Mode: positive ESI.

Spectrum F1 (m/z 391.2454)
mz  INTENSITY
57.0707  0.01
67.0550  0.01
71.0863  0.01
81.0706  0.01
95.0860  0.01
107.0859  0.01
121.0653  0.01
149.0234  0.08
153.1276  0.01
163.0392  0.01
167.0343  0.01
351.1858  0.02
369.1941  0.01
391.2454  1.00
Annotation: Ion formula probably C21H36NaO5+. Confidence 0.82. Energy setting: 27.5.
Peaks: 57.0707 C4H9+; 67.0550 C5H7+; 71.0863 C5H11+; 81.0706 C6H9+; 95.0860 C7H11+; 107.0859 C8H11+; 121.0653 C8H9O+; 149.0234 C8H5O3+; 153.1276 C10H17O+; 163.0392 C9H7O3+; 167.0343 C8H7O4+; 391.2454 C21H36NaO5+ precursor

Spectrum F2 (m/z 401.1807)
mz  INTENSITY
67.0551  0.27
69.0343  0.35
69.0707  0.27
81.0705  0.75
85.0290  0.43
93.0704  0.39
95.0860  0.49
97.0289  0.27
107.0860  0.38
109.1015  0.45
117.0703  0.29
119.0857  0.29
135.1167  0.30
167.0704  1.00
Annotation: C19H29O9+; most likely C19H28O9 as [M+H]+. No structure assigned. Confidence 0.86. Energy setting: 27.5.
Peaks: 67.0551 C5H7+; 69.0343 C4H5O+; 69.0707 C5H9+; 81.0705 C6H9+; 85.0290 C4H5O2+; 93.0704 C7H9+; 95.0860 C7H11+; 97.0289 C5H5O2+; 107.0860 C8H11+; 109.1015 C8H13+; 117.0703 C9H9+; 119.0857 C9H11+; 135.1167 C10H15+; 167.0704 C9H11O3+

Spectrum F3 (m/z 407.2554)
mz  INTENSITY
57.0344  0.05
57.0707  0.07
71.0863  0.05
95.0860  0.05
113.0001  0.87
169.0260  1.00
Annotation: C20H40O6P+; most likely C20H39O6P as [M+H]+. No structure assigned. Class: Glycerophospholipids. Confidence 0.81. Energy setting: 27.5.
Peaks: 57.0344 C3H5O+; 57.0707 C4H9+; 71.0863 C5H11+; 95.0860 C7H11+; 113.0001 CH6O4P+; 169.0260 C4H10O5P+
Possible structures (probability): CCCCCCCCCCCCCCCC(=O)OCC1COP(=O)(OC)O1 as [M+H]+ (in silico) 0.16; CCCCCCCCCCCCCCCC(=O)OCC(O)COP(=O)(O)OC as [M+H-H2O]+ 0.09; not listed 0.75

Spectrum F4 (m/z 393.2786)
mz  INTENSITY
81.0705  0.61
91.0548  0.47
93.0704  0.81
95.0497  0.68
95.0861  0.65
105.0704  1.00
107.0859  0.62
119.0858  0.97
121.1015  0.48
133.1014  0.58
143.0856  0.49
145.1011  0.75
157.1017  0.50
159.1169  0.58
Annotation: C27H37O2+; most likely C27H36O2 as [M+H]+. No structure assigned. Class: Prenol lipids. Confidence 0.75. Energy setting: 27.5.
Peaks: 81.0705 C6H9+; 91.0548 C7H7+; 93.0704 C7H9+; 95.0497 C6H7O+; 95.0861 C7H11+; 105.0704 C8H9+; 107.0859 C8H11+; 119.0858 C9H11+; 121.1015 C9H13+; 133.1014 C10H13+; 143.0856 C11H11+; 145.1011 C11H13+; 157.1017 C12H13+; 159.1169 C12H15+
Possible structures for C27H36O2 [M+H]+ (probability): 3-hydroxy-10'-apo-alpha-carotenal, CC(C=CC=O)=CC=CC=C(C)C=CC=C(C)C=CC1C(C)=CC(O)CC1(C)C 0.37; not listed 0.63

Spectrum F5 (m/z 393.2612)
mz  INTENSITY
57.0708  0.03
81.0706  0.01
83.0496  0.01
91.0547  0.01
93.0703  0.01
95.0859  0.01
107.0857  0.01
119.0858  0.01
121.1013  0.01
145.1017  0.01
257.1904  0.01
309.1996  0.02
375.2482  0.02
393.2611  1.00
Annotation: Fragments with one fitting formula: 145.1017 C11H13+, 121.1013 C9H13+, 119.0858 C9H11+, 107.0857 C8H11+, 95.0859 C7H11+, 93.0703 C7H9+, 91.0547 C7H7+, 83.0496 C5H7O+, 81.0706 C6H9+. Energy setting: 27.5.

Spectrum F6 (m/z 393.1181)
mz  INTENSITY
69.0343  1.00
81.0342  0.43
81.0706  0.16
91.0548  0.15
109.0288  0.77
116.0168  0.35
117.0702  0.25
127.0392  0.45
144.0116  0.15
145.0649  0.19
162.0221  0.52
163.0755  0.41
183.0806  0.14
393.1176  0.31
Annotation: Fragments with one fitting formula: 127.0392 C6H7O3+, 117.0702 C9H9+, 109.0288 C6H5O2+, 91.0548 C7H7+, 81.0706 C6H9+, 81.0342 C5H5O+. Energy setting: 27.5.

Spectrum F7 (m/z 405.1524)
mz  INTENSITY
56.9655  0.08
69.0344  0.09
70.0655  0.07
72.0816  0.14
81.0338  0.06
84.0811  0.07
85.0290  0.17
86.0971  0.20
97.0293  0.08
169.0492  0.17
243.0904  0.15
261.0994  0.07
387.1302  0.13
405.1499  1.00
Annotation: Fragments with one fitting formula: 86.0971 C5H12N+, 85.0290 C4H5O2+, 84.0811 C5H10N+, 81.0338 C5H5O+, 70.0655 C4H8N+. Energy setting: 27.5.

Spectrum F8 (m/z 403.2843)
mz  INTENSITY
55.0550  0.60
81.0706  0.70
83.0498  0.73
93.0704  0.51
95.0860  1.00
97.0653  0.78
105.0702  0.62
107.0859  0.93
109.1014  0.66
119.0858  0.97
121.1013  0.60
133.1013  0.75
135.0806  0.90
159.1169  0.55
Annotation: C25H39O4+; most likely C25H38O4 as [M+H]+. No structure assigned. Confidence 0.75. Energy setting: 27.5.
Peaks: 55.0550 C4H7+; 81.0706 C6H9+; 83.0498 C5H7O+; 93.0704 C7H9+; 95.0860 C7H11+; 97.0653 C6H9O+; 105.0702 C8H9+; 107.0859 C8H11+; 109.1014 C8H13+; 119.0858 C9H11+; 121.1013 C9H13+; 133.1013 C10H13+; 135.0806 C9H11O+; 159.1169 C12H15+

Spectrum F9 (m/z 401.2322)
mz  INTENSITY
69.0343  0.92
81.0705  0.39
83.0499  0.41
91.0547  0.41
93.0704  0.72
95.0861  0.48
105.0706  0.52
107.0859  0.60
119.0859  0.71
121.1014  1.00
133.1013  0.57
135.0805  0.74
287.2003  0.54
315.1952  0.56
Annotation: C24H33O5+; most likely C24H32O5 as [M+H]+. No structure assigned. Confidence 0.84. Energy setting: 27.5.
Peaks: 69.0343 C4H5O+; 81.0705 C6H9+; 83.0499 C5H7O+; 91.0547 C7H7+; 93.0704 C7H9+; 95.0861 C7H11+; 105.0706 C8H9+; 107.0859 C8H11+; 119.0859 C9H11+; 121.1014 C9H13+; 133.1013 C10H13+; 135.0805 C9H11O+; 287.2003 C19H27O2+ (loss of C5H6O3); 315.1952 C20H27O3+ (loss of C4H6O2)
Possible structures for C24H32O5 [M+H]+ (probability): C=CCC(=O)OC1C(=C)C2CCC3C4(C)CCCC(C)(C(=O)O)C4C(=O)CC13C2 0.08; CC=CC(=O)OC1C(C)=CC2C(=O)C3(C=C(C)C(O)C13O)C(C)CC1C2C1(C)C 0.07; CC=CC(=O)OC1C(C)=CC23C(=O)C(C=C(C)C(O)C12O)C1C(CC3C)C1(C)C 0.04; not listed 0.81

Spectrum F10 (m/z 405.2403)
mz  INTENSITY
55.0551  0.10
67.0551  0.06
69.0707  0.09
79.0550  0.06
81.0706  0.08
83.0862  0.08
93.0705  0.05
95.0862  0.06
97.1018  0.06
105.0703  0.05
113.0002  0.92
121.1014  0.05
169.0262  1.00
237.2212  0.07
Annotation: Tentative formulas, best first: C20H38O6P+, score 0.27. Fragments with one fitting formula: 121.1014 C9H13+, 97.1018 C7H13+, 95.0862 C7H11+, 83.0862 C6H11+, 81.0706 C6H9+, 79.0550 C6H7+. Energy setting: 27.5.

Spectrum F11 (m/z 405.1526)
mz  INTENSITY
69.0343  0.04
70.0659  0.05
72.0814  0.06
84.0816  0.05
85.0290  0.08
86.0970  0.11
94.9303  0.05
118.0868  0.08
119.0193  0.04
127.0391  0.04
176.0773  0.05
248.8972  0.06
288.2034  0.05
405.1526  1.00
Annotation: Fragments with one fitting formula: 127.0391 C6H7O3+, 118.0868 C5H12NO2+, 86.0970 C5H12N+, 85.0290 C4H5O2+, 72.0814 C4H10N+, 70.0659 C4H8N+, 69.0343 C4H5O+. Energy setting: 27.5.

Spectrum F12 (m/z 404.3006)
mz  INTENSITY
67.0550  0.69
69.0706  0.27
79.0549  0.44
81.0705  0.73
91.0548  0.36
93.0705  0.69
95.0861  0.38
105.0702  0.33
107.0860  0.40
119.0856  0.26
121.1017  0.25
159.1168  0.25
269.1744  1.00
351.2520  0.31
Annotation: C21H42NO6+; most likely C21H38O6 as [M+NH4]+. No structure assigned. Confidence 0.95. Energy setting: 27.5.
Peaks: 67.0550 C5H7+; 69.0706 C5H9+; 79.0549 C6H7+; 81.0705 C6H9+; 91.0548 C7H7+; 93.0705 C7H9+; 95.0861 C7H11+; 105.0702 C8H9+; 107.0860 C8H11+; 119.0856 C9H11+; 121.1017 C9H13+; 159.1168 C12H15+

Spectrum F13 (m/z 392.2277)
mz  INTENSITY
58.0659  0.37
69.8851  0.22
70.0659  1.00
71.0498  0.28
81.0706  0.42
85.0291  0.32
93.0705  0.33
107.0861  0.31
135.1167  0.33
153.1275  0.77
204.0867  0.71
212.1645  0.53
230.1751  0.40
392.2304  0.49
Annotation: Ion formula probably C18H34NO8+. Confidence 0.82. Energy setting: 27.5.
Peaks: 58.0659 C3H8N+; 70.0659 C4H8N+; 71.0498 C4H7O+; 81.0706 C6H9+; 85.0291 C4H5O2+; 93.0705 C7H9+; 107.0861 C8H11+; 135.1167 C10H15+; 153.1275 C10H17O+; 204.0867 C8H14NO5+ (loss of C10H20O3); 212.1645 C12H22NO2+ (loss of C6H12O6); 230.1751 C12H24NO3+ (loss of C6H10O5); 392.2304 C18H34NO8+ precursor

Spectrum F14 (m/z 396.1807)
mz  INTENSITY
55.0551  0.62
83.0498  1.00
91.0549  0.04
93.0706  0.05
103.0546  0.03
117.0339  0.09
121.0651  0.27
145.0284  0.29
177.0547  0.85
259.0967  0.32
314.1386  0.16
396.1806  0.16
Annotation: C23H26NO5+; most likely C23H25NO5 as [M+H]+. No structure assigned. Confidence 0.84. Energy setting: 27.5.
Peaks: 55.0551 C4H7+; 83.0498 C5H7O+; 93.0706 C7H9+; 117.0339 C8H5O+; 121.0651 C8H9O+; 145.0284 C9H5O2+; 177.0547 C10H9O3+; 259.0967 C15H15O4+ (loss of C8H11NO); 314.1386 C18H20NO4+ (loss of C5H6O); 396.1806 C23H26NO5+ precursor
Possible structures for C23H25NO5 [M+H]+ (probability): CC=C(C)C(=O)Oc1ccc(C=CC(=O)NCCc2ccc(O)cc2)cc1OC (in silico) 0.15; not listed 0.85

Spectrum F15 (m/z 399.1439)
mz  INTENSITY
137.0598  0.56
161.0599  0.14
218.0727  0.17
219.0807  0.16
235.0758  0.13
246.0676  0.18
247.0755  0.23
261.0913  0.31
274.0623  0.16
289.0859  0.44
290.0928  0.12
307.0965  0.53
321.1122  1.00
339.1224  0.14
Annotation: Tentatively COc1cc(C2Oc3c(OC)cc(C=CC=O)cc3C2COC(C)=O)ccc1O or a related isomer (C22H22O7, [M+H]+). Confidence 0.52. Energy setting: 27.5.
Peaks: 137.0598 C8H9O2+; 161.0599 C10H9O2+; 218.0727 C16H10O+•; 219.0807 C16H11O+ (loss of C6H12O6); 235.0758 C16H11O2+ (loss of C6H12O5); 246.0676 C17H10O2+•; 247.0755 C17H11O2+ (loss of C5H12O5); 261.0913 C18H13O2+ (loss of C4H10O5); 289.0859 C19H13O3+ (loss of C3H10O4); 307.0965 C19H15O4+ (loss of C3H8O3); 321.1122 C20H17O4+ (loss of C2H6O3); 339.1224 C20H19O5+ (loss of C2H4O2)
Possible structures for C22H22O7 [M+H]+ (probability): COc1cc(C2Oc3c(OC)cc(C=CC=O)cc3C2COC(C)=O)ccc1O 0.38; not listed 0.62

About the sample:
Study organism: Solidago canadensis
Mass spectrometer: Q Exactive
Title: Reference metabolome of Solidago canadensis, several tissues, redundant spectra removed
